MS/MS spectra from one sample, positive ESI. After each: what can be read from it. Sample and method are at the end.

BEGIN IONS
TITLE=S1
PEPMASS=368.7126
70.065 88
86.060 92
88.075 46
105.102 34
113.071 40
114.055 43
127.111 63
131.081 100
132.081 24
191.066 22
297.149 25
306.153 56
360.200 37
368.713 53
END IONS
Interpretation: Low-mass fragments fit 132.081 C9H10N+, 131.081 C5H11N2O2+, 114.055 C5H8NO2+, 113.071 C5H9N2O+, 105.102 C4H13N2O+, 88.075 C4H10NO+, 86.060 C4H8NO+, 70.065 C4H8N+. Observed at 4.4 min.

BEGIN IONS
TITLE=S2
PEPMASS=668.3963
70.065 26 C4H8N+
86.096 17 C5H12N+
98.060 7 C5H8NO+
126.055 10 C6H8NO2+
147.077 7 C5H11N2O3+
183.149 28
195.113 7 C10H15N2O2+
211.144 29 C11H19N2O2+
248.124 22
308.197 16 C16H26N3O3+
312.192 7
458.261 10 C20H36N5O7+
555.315 17
668.399 100 precursor
END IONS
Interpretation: Tentatively CCC(C)C(N)C(=O)N1CCCC1C(=O)N1CCCC1C(=O)NC(CC(C)C)C(=O)NC(C(=O)NC(CCC(N)=O)C(=O)O)C(C)O or a related isomer (C31H53N7O9, [M+H]+). Class: Polypeptides. Observed at 4.5 min.
Structure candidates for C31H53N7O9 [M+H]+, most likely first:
  CCC(C)C(N)C(=O)N1CCCC1C(=O)N1CCCC1C(=O)NC(CC(C)C)C(=O)NC(C(=O)NC(CCC(N)=O)C(=O)O)C(C)O, p=0.19
  not listed, p=0.81

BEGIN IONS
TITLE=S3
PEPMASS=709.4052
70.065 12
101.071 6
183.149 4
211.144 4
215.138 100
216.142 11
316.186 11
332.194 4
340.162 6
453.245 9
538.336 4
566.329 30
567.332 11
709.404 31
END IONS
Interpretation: Low-mass fragments fit 101.071 C4H9N2O+, 70.065 C4H8N+. Observed at 6.0 min.

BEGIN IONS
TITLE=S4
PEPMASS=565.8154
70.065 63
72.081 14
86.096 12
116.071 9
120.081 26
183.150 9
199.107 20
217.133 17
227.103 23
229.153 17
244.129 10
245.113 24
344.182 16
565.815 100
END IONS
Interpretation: Low-mass fragments fit 116.071 C5H10NO2+, 86.096 C5H12N+, 72.081 C4H10N+, 70.065 C4H8N+. Observed at 6.3 min.

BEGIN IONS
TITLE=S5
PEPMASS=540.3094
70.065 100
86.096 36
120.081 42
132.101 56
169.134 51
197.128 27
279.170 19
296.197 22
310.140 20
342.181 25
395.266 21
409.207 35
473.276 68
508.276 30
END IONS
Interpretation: Low-mass fragments fit 169.134 C9H17N2O+, 86.096 C5H12N+, 70.065 C4H8N+. Observed at 7.8 min.

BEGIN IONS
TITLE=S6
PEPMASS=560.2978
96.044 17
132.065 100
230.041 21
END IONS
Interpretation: Low-mass fragments fit 132.065 C5H10NO3+, 96.044 C5H6NO+. Formula candidates: C27H47NO9P+ (100% of fragment height). Observed at 9.1 min.

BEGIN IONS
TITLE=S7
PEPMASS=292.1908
120.081 100
121.084 10
127.111 4 C8H15O+ from *C(=O)CCCCCCC
166.086 58 C9H12NO2+ from *NC(Cc1ccccc1)C(=O)O
167.089 6
END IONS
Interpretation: [M+H]+ of C17H25NO3, probably Phe-C8:0, CCCCCCCC(=O)NC(Cc1ccccc1)C(=O)O. Class: Carboxylic acids and derivatives. Observed at 9.7 min.
Structure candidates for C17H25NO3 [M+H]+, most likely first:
  Phe-C8:0, CCCCCCCC(=O)NC(Cc1ccccc1)C(=O)O, p=0.71
  not listed, p=0.29

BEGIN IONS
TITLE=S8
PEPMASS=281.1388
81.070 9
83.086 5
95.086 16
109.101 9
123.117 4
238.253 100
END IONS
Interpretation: Tentative composition C15H21O5+. This spectrum alone may not be enough to confirm it. Some main peaks are unassigned, so the spectrum may be mixed. Observed at 10.7 min.

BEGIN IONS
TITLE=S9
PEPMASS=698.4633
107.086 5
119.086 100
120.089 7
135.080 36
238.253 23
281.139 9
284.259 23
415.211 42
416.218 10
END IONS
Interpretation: Low-mass fragments fit 135.080 C9H11O+, 119.086 C9H11+, 107.086 C8H11+. Observed at 10.7 min.

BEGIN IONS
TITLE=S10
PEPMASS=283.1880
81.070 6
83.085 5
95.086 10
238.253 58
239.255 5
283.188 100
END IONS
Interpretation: Low-mass fragments fit 83.085 C6H11+, 81.070 C6H9+. Observed at 10.9 min.

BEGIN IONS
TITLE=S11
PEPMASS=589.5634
95.085 5 C7H11+
129.054 5
306.276 100 C18H37NNaO+
307.279 14
449.399 25
450.400 6
END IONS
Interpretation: Tentative composition C36H74N2NaO2+. Observed at 16.4 min.

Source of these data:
Source: Burkholderia
Acquired on: impact
Run details: medium: LB; extract: solid-phase extraction; time: 48 h; strain: Burkholderia thailandensis E264
Project: Burkholderia trimethoprim LB
